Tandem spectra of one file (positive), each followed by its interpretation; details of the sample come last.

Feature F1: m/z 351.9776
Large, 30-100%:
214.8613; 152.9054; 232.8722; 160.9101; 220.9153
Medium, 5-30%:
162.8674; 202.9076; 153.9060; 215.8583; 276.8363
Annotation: Reads as inorganic or metal-containing ion. (p = 0.80). RT 6.3 min.

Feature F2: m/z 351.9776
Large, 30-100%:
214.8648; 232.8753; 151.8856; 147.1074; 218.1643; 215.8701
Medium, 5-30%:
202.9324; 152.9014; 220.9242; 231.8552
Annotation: Reads as inorganic or metal-containing ion. (p = 0.65). RT 6.9 min.

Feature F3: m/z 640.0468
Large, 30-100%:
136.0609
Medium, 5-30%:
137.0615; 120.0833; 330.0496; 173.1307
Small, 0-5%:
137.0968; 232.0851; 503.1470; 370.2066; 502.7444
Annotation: Best ion formula, uncertain: C15H25N5O17P3+. This scan alone may not settle the call. (p = 0.69). RT 12.4 min.
Fragment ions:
  136.0609 C4H10NO4+
  137.0968 C9H13O+
  232.0851 C8H15N3O3P+
  330.0496 C11H13N3O7P+

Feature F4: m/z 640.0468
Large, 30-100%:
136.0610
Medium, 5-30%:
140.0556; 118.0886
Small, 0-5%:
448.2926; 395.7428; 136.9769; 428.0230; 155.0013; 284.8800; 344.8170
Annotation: Best ion formula, uncertain: C15H25N5O17P3+. (p = 0.69). RT 14.6 min.
Fragment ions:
  136.0610 C4H10NO4+
  140.0556 C3H10NO5+
Possible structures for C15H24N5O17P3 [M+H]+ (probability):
  ADP-ribose 1''-phosphate, Nc1ncnc2c1ncn2C1OC(COP(=O)(O)OP(=O)(O)OCC2OC(OP(=O)(O)O)C(O)C2O)C(O)C1O, p=0.16
  ADP-ribose 2'-phosphate, Nc1ncnc2c1ncn2C1OC(COP(=O)(O)OP(=O)(O)OC2OC(CO)C(O)C2O)C(O)C1OP(=O)(O)O, p=0.06
  Nc1ncnc2c1ncn2C1OC(COP(=O)(O)OP(=O)(O)OCC2OC(O)C(O)C2O)C(O)C1OP(=O)(O)O, p=0.05
  Nc1ncnc2c1ncn2C1(C2OC(CO)C(O)C2O)OC(COP(=O)(O)OP(=O)(O)OP(=O)(O)O)C(O)C1O, p=0.04
  Nc1ncnc2c1ncn2C1OC(COP(=O)(O)OP(=O)(O)OCC(O)C(O)C(O)C=O)C(O)C1OP(=O)(O)O, p=0.04
  something else, p=0.65

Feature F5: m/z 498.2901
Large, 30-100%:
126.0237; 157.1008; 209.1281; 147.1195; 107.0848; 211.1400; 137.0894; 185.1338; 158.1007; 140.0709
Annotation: Best ion formula, uncertain: C26H44NO6S+. RT 26.7 min.

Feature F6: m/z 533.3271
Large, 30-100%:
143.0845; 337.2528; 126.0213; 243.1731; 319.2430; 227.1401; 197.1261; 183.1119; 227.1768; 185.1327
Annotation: Ion formula C26H49N2O7S+; adduct and structure open. Class: Steroids and steroid derivatives. (p = 0.96). RT 26.8 min.
Fragment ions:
  185.1327 C14H17+
  227.1401 C11H19N2O3+
  227.1768 C12H23N2O2+
  337.2528 C16H37N2O3S+

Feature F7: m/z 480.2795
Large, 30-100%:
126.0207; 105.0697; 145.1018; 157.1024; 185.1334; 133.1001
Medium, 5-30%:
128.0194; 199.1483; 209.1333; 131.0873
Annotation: Ion formula C26H42NO5S+; adduct and structure open. RT 27.0 min.

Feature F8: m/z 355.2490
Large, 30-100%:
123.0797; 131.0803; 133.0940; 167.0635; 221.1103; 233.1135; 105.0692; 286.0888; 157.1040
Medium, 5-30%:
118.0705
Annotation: Best ion formula, uncertain: C20H35O5+. Much of the strong signal is not assigned to this ion. RT 27.1 min.

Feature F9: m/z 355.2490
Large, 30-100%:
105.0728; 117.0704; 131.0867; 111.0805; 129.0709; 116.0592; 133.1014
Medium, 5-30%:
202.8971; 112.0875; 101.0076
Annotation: Best ion formula, uncertain: C20H35O5+. Much of the strong signal is not assigned to this ion. RT 27.9 min.

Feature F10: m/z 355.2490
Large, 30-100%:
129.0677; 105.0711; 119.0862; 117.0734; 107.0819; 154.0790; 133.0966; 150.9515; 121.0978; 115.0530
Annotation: Best ion formula, uncertain: C20H35O5+. Much of the strong signal is not assigned to this ion. RT 28.1 min.

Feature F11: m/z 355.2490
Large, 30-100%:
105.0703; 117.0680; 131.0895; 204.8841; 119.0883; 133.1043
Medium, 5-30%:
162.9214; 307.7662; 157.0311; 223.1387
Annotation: Best ion formula, uncertain: C20H35O5+. Much of the strong signal is not assigned to this ion. RT 28.2 min.

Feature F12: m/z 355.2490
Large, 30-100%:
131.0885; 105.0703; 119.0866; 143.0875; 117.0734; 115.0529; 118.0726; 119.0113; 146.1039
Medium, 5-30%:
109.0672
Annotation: Best ion formula, uncertain: C20H35O5+. Much of the strong signal is not assigned to this ion. RT 28.6 min.

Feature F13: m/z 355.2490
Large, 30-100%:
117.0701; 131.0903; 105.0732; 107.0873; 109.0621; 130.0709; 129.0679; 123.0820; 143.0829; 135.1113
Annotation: Best ion formula, uncertain: C20H35O5+. Much of the strong signal is not assigned to this ion. RT 28.8 min.

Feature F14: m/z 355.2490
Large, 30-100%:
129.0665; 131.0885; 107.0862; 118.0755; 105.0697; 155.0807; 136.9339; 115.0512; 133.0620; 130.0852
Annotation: Best ion formula, uncertain: C20H35O5+. Much of the strong signal is not assigned to this ion. RT 28.9 min.

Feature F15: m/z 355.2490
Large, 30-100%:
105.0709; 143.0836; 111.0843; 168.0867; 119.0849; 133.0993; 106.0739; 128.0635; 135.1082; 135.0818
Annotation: Best ion formula, uncertain: C20H35O5+. Much of the strong signal is not assigned to this ion. RT 29.0 min.

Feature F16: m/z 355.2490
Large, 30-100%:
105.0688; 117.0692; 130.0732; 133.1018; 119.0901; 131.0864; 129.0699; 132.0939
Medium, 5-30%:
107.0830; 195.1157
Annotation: Best ion formula, uncertain: C20H35O5+. RT 29.2 min.

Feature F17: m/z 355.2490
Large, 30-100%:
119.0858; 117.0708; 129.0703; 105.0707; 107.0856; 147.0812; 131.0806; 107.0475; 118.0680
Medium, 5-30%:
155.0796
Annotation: Best ion formula, uncertain: C20H35O5+. (p = 0.85). RT 29.3 min.
Fragment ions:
  105.0707 C8H9+
  107.0856 C8H11+
  117.0708 C9H9+
  119.0858 C9H11+
  129.0703 C10H9+
  147.0812 C10H11O+

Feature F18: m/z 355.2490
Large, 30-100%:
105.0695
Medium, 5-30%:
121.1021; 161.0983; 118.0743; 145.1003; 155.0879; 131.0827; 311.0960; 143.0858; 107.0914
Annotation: Best ion formula, uncertain: C20H35O5+. RT 29.4 min.

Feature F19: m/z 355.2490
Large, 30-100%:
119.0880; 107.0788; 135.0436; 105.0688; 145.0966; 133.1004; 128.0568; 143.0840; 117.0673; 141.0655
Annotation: Best ion formula, uncertain: C20H35O5+. Much of the strong signal is not assigned to this ion. RT 29.5 min.

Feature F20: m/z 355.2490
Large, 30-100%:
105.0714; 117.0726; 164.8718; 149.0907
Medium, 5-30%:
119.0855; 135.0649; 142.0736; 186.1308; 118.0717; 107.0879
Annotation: Best ion formula, uncertain: C20H35O5+. This scan alone may not settle the call. Much of the strong signal is not assigned to this ion. RT 29.5 min.

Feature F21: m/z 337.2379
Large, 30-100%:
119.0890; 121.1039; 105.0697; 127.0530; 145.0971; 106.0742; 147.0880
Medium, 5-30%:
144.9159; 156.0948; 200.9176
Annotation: Best ion formula, uncertain: C20H33O4+. Much of the strong signal is not assigned to this ion. RT 32.0 min.

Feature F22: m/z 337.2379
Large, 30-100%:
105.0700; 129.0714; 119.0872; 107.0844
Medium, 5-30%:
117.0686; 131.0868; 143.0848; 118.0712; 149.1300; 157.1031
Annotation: Ion formula C20H33O4+; adduct and structure open. RT 32.3 min.

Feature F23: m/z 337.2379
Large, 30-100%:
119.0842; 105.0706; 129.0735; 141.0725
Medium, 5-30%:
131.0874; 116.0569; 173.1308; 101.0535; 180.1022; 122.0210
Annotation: Best ion formula, uncertain: C20H33O4+. Much of the strong signal is not assigned to this ion. RT 32.3 min.

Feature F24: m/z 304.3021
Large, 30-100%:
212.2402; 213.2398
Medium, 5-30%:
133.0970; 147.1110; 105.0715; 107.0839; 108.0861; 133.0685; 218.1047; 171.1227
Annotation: Best ion formula, uncertain: C21H38N+. This scan alone may not settle the call. Much of the strong signal is not assigned to this ion. RT 34.2 min.

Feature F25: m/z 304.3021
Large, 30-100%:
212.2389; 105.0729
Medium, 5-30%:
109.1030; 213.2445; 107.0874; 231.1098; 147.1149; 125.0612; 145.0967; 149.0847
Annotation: Tentatively Benzododecinium, CCCCCCCCCCCC[N+](C)(C)Cc1ccccc1 or a related isomer (C21H38N, [M]+). Much of the strong signal is not assigned to this ion. RT 34.3 min.

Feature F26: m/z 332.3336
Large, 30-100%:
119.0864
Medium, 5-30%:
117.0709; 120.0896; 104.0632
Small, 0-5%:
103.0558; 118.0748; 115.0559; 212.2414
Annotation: Tentatively dodecyl-[(4-ethylphenyl)methyl]-dimethylazanium, CCCCCCCCCCCC[N+](C)(C)Cc1ccc(CC)cc1 or a related isomer (C23H42N, [M]+). (p = 0.58). RT 34.4 min.
Fragment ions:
  117.0709 C9H9+
  119.0864 C9H11+
Possible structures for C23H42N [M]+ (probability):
  dodecyl-[(4-ethylphenyl)methyl]-dimethylazanium, CCCCCCCCCCCC[N+](C)(C)Cc1ccc(CC)cc1, p=0.58
  something else, p=0.42

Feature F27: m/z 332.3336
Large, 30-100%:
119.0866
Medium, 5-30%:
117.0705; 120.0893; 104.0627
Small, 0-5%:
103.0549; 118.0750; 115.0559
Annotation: Tentatively dodecyl-[(4-ethylphenyl)methyl]-dimethylazanium, CCCCCCCCCCCC[N+](C)(C)Cc1ccc(CC)cc1 or a related isomer (C23H42N, [M]+). (p = 0.58). RT 34.5 min.
Fragment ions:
  103.0549 C8H7+
  117.0705 C9H9+
  119.0866 C9H11+
Possible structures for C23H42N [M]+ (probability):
  dodecyl-[(4-ethylphenyl)methyl]-dimethylazanium, CCCCCCCCCCCC[N+](C)(C)Cc1ccc(CC)cc1, p=0.58
  something else, p=0.42

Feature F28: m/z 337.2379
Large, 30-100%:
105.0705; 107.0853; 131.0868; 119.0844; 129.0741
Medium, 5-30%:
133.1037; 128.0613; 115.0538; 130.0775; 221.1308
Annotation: Ion formula C20H33O4+; adduct and structure open. RT 34.5 min.

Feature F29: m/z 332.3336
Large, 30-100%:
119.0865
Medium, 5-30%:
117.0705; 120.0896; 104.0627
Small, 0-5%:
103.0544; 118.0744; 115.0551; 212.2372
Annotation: Tentatively dodecyl-[(4-ethylphenyl)methyl]-dimethylazanium, CCCCCCCCCCCC[N+](C)(C)Cc1ccc(CC)cc1 or a related isomer (C23H42N, [M]+). (p = 0.59). RT 34.5 min.
Fragment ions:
  103.0544 C8H7+
  117.0705 C9H9+
  119.0865 C9H11+
Possible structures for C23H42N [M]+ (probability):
  dodecyl-[(4-ethylphenyl)methyl]-dimethylazanium, CCCCCCCCCCCC[N+](C)(C)Cc1ccc(CC)cc1, p=0.59
  something else, p=0.41

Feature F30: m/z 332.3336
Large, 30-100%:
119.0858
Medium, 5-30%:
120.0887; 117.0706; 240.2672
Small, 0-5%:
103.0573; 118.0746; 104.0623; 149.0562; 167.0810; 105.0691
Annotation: Tentatively dodecyl-[(4-ethylphenyl)methyl]-dimethylazanium, CCCCCCCCCCCC[N+](C)(C)Cc1ccc(CC)cc1 or a related isomer (C23H42N, [M]+). (p = 0.56). RT 34.7 min.
Fragment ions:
  117.0706 C9H9+
  119.0858 C9H11+
Possible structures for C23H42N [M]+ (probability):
  dodecyl-[(4-ethylphenyl)methyl]-dimethylazanium, CCCCCCCCCCCC[N+](C)(C)Cc1ccc(CC)cc1, p=0.56
  something else, p=0.44

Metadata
Instrument: 6530 QTOF
Run type: blank
Dataset: sildenafil 5 species in vitro 4 hours data.
Tags: sildeanfil, meatoblism, 5 speicis
Accession: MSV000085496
